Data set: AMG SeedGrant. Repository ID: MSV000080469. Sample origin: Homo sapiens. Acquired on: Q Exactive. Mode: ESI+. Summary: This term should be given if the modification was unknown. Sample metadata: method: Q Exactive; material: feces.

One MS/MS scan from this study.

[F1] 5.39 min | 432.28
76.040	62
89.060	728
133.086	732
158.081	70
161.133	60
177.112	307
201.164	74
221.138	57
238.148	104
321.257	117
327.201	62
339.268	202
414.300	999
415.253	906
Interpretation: By mass alone: 161.133 C12H17+, 89.060 C4H9O2+, 76.040 C2H6NO2+. Possible markers: 89.060 (polyethylene glycol unit).
